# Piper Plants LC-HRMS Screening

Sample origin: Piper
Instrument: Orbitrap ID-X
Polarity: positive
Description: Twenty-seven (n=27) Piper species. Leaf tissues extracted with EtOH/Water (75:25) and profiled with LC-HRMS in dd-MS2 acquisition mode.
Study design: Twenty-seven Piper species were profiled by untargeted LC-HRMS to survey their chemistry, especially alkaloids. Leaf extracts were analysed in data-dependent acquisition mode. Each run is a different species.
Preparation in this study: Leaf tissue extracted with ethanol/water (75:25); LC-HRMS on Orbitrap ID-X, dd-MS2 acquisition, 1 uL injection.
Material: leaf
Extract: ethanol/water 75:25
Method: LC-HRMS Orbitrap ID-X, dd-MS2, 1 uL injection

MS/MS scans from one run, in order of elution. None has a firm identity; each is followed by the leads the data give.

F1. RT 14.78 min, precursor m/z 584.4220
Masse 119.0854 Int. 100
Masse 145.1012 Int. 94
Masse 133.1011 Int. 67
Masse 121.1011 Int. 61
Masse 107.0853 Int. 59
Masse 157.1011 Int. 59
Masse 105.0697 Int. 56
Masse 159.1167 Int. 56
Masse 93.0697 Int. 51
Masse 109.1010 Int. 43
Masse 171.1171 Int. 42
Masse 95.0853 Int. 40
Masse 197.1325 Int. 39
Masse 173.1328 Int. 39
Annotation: Fragments with one fitting formula: 173.1328 C13H17+, 171.1171 C13H15+, 159.1167 C12H15+, 157.1011 C12H13+, 145.1012 C11H13+, 133.1011 C10H13+, 121.1011 C9H13+, 119.0854 C9H11+, 109.1010 C8H13+, 107.0853 C8H11+, 105.0697 C8H9+, 95.0853 C7H11+, 93.0697 C7H9+. Formula: undetermined. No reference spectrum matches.

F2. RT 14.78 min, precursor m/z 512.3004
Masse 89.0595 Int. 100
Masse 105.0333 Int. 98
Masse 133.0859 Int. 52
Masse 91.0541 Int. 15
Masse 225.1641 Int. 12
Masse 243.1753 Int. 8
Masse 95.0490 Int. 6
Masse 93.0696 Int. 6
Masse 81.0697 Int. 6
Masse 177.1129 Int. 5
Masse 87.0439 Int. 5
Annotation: Fragments with one fitting formula: 133.0859 C6H13O3+, 95.0490 C6H7O+, 93.0696 C7H9+, 91.0541 C7H7+, 89.0595 C4H9O2+, 87.0439 C4H7O2+, 81.0697 C6H9+. Often a marker: 133.0859 (polyethylene glycol unit), 91.0541 (benzyl or tropylium), 89.0595 (polyethylene glycol unit); isomers are possible. Formula: undetermined. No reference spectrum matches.

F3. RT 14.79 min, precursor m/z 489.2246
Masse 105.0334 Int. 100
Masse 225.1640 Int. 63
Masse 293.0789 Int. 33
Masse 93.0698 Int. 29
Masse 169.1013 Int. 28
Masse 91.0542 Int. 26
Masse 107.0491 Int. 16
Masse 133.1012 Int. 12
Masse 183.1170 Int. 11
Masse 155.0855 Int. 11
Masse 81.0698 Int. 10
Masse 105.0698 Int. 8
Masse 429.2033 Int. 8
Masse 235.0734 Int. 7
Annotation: C28H34NaO6+; most likely C28H34O6 as [M+Na]+. No structure assigned. Confidence 0.77.
Assigned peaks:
- 429.2033 C26H30NaO4+
- 293.0789 C16H14NaO4+
- 235.0734 C14H12NaO2+
- 225.1640 C17H21+
- 183.1170 C14H15+
- 169.1013 C13H13+
- 155.0855 C12H11+
- 133.1012 C10H13+
- 107.0491 C7H7O+
- 105.0698 C8H9+
- 105.0334 C7H5O+
- 93.0698 C7H9+
- 91.0542 C7H7+
- 81.0698 C6H9+

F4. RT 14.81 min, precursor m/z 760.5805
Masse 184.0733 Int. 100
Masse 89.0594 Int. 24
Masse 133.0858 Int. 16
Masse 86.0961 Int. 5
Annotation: Fragments with one fitting formula: 133.0858 C6H13O3+, 89.0594 C4H9O2+. Often a marker: 133.0858 (polyethylene glycol unit), 89.0594 (polyethylene glycol unit); isomers are possible. Formula: undetermined. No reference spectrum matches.

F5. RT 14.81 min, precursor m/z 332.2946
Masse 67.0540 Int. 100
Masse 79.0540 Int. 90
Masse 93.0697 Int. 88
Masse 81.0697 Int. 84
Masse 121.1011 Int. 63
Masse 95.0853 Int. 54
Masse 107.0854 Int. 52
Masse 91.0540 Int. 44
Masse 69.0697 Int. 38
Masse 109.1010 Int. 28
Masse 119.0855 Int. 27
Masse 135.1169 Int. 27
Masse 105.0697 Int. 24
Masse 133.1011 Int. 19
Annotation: Tentatively the lipid FA 18:4 amide of isobutylamine (C22H37NO, [M+H]+). Confidence 0.63.
Assigned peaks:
- 135.1169 C10H15+
- 133.1011 C10H13+
- 121.1011 C9H13+
- 119.0855 C9H11+
- 109.1010 C8H13+
- 107.0854 C8H11+
- 105.0697 C8H9+
- 95.0853 C7H11+
- 93.0697 C7H9+
- 91.0540 C7H7+
- 81.0697 C6H9+
- 79.0540 C6H7+
- 69.0697 C5H9+
- 67.0540 C5H7+

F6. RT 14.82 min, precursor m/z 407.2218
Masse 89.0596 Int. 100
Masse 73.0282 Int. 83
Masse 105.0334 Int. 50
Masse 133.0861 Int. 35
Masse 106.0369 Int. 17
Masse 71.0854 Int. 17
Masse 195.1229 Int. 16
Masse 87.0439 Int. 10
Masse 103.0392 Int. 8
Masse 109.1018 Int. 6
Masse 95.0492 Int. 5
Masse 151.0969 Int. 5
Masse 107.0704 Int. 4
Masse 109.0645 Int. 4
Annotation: Fragments with one fitting formula: 133.0861 C6H13O3+, 103.0392 C4H7O3+, 89.0596 C4H9O2+, 87.0439 C4H7O2+, 73.0282 C3H5O2+, 71.0854 C5H11+. Often a marker: 133.0861 (polyethylene glycol unit), 89.0596 (polyethylene glycol unit); isomers are possible. Formula: undetermined. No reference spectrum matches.

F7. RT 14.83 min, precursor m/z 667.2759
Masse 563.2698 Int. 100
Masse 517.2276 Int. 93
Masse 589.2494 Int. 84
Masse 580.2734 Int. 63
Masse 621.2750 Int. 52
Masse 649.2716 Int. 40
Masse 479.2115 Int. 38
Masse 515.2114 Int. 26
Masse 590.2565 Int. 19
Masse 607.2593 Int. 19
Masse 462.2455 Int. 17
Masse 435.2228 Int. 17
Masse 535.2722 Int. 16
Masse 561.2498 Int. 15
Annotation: C37H39N4O8+; most likely C37H38N4O8 as [M+H]+. No structure assigned.

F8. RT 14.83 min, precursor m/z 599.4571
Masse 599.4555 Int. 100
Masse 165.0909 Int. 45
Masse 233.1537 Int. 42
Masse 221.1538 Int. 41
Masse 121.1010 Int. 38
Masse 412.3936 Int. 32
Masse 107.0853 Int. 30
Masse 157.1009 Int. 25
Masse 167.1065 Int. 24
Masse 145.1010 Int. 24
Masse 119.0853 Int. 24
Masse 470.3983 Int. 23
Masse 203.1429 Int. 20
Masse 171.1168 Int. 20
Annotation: Candidate ion formulas, none certain: C40H59N2O2+ (score 0.59, explains 100%). If C40H59N2O2+: assigned ions: 470.3983 C31H52NO2+, 412.3936 C29H50N+, 233.1537 C15H21O2+, 221.1538 C14H21O2+, 203.1429 C14H19O+, 171.1168 C13H15+, 167.1065 C10H15O2+, 165.0909 C10H13O2+, 157.1009 C12H13+, 145.1010 C11H13+, 121.1010 C9H13+, 119.0853 C9H11+, 107.0853 C8H11+. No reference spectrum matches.
